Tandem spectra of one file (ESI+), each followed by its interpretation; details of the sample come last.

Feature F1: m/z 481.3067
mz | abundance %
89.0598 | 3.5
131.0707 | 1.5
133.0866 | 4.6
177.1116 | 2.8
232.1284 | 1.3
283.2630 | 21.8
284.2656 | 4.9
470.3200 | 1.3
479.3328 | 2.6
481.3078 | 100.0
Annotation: By mass alone: 133.0866 C6H13O3+, 131.0707 C6H11O3+, 89.0598 C4H9O2+. Observed at 7.4 min.

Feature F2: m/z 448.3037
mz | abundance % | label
97.1018 | 10.4 | C7H13+
98.9875 | 10.1 | 
133.0849 | 13.1 | 
150.9996 | 10.1 | 
182.0824 | 12.8 | 
183.1744 | 11.3 | C12H23O+
201.1636 | 9.8 | C15H21+
255.2340 | 9.8 | 
283.2628 | 100.0 | C18H35O2+ (loss of C8H7NO3)
284.2701 | 19.3 | 
Annotation: Best ion formula, uncertain: C26H42NO5+. A better scan would help confirm this. Observed at 7.4 min.

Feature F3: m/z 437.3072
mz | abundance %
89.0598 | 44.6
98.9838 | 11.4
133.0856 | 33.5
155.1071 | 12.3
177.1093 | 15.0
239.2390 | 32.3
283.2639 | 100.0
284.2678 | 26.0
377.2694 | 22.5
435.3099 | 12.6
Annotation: By mass alone: 155.1071 C9H15O2+, 89.0598 C4H9O2+. Observed at 7.4 min.

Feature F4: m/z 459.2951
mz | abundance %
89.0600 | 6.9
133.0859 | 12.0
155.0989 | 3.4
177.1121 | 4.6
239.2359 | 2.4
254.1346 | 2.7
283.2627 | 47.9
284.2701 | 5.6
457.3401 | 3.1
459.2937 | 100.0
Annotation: Mass differences fit C6H8O6 to 283.2627. By mass alone: 133.0859 C6H13O3+, 89.0600 C4H9O2+. Observed at 7.4 min.

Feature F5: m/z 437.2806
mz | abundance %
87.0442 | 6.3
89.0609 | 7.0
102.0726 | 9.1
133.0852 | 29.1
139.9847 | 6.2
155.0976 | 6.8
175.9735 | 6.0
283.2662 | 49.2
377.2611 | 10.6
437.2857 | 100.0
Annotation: By mass alone: 87.0442 C4H7O2+. Observed at 7.4 min.

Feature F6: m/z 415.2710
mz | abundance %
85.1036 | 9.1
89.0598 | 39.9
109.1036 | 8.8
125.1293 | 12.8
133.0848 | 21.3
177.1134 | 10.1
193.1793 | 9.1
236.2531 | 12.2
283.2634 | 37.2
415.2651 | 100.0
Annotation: By mass alone: 89.0598 C4H9O2+. Observed at 7.4 min.

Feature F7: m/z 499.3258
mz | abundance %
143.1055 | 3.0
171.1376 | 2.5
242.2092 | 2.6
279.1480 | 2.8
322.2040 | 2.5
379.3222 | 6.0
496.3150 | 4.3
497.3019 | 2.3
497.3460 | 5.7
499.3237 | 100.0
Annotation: Unknown. Observed at 7.4 min.

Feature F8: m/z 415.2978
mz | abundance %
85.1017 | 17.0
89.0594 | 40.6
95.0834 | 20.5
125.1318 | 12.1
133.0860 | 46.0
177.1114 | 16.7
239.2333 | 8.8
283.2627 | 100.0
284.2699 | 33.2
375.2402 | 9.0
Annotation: By mass alone: 133.0860 C6H13O3+, 125.1318 C9H17+, 89.0594 C4H9O2+, 85.1017 C6H13+. Observed at 7.4 min.

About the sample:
Sample origin: Homo sapiens
Instrument: maXis impact HD
Extract: 90% ethanol-water
Method: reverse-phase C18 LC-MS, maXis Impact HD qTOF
Material: stool (fecal swab)
Dataset: American Gut Phase 1 - Metabolomics
Tags: human, stool, fecal, metabolome
